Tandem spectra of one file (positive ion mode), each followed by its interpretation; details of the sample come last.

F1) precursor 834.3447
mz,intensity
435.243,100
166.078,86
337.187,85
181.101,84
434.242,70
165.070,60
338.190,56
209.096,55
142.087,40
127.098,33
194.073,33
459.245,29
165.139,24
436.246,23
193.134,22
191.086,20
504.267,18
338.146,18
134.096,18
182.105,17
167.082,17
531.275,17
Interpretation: Small ions: 165.139 C10H17N2+, 134.096 C9H12N+, 127.098 C5H11N4+. RT 682 s.

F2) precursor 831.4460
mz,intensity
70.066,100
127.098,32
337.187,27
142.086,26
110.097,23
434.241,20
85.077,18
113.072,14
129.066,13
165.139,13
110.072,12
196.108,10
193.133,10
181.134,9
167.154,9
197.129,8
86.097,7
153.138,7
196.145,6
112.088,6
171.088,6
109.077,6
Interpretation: Small ions: 165.139 C10H17N2+, 129.066 C5H9N2O2+, 127.098 C5H11N4+, 113.072 C5H9N2O+, 110.097 C7H12N+, 110.072 C5H8N3+, 85.077 C4H9N2+, 70.066 C4H8N+. Commonly read as 70.066 (proline immonium), though other structures fit. RT 676 s.

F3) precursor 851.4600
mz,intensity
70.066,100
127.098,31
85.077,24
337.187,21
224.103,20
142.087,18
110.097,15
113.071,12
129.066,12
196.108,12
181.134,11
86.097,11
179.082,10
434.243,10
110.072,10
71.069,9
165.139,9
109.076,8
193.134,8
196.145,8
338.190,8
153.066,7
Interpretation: Small ions: 142.087 C7H12NO2+, 129.066 C5H9N2O2+, 127.098 C5H11N4+, 113.071 C5H9N2O+, 110.097 C7H12N+, 86.097 C5H12N+, 85.077 C4H9N2+, 70.066 C4H8N+. Commonly read as 70.066 (proline immonium), though other structures fit. RT 673 s.

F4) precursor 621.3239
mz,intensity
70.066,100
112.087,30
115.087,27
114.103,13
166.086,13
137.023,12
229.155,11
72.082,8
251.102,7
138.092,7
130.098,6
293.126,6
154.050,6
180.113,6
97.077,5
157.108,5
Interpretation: Tentative composition C29H45N6O9+. The call may need more than this one scan. RT 673 s.

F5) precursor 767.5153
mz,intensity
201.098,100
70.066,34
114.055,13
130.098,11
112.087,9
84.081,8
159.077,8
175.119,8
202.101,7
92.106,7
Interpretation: Small ions: 159.077 C6H11N2O3+, 130.098 C5H12N3O+, 114.055 C5H8NO2+, 112.087 C5H10N3+, 84.081 C5H10N+, 70.066 C4H8N+. Commonly read as 70.066 (proline immonium), though other structures fit. RT 686 s.

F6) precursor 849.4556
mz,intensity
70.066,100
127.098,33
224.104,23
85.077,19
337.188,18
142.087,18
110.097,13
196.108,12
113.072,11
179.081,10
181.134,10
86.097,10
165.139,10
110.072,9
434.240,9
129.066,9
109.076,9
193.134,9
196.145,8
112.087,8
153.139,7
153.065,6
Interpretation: Small ions: 165.139 C10H17N2+, 142.087 C7H12NO2+, 127.098 C5H11N4+, 113.072 C5H9N2O+, 110.097 C7H12N+, 86.097 C5H12N+, 85.077 C4H9N2+, 70.066 C4H8N+. Commonly read as 70.066 (proline immonium), though other structures fit. RT 679 s.

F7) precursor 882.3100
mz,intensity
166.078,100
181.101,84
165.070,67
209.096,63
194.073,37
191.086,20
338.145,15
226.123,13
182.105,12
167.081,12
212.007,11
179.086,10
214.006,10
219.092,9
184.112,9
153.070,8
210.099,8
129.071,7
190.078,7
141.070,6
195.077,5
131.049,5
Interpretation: Small ions: 141.070 C11H9+, 129.071 C10H9+. RT 687 s.

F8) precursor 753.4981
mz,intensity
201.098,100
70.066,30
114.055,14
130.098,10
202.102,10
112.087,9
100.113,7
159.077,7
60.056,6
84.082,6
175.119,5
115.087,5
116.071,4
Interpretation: Small ions: 159.077 C6H11N2O3+, 130.098 C5H12N3O+, 114.055 C5H8NO2+, 112.087 C5H10N3+, 100.113 C6H14N+, 84.082 C5H10N+, 70.066 C4H8N+. Commonly read as 70.066 (proline immonium), though other structures fit. RT 680 s.

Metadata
Organism: Theonella swinhoei
Acquired on: Q Exactive
Preparation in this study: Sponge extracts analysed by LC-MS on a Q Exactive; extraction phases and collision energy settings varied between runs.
Title: Theonella swinhoei (white chemotype)
Repository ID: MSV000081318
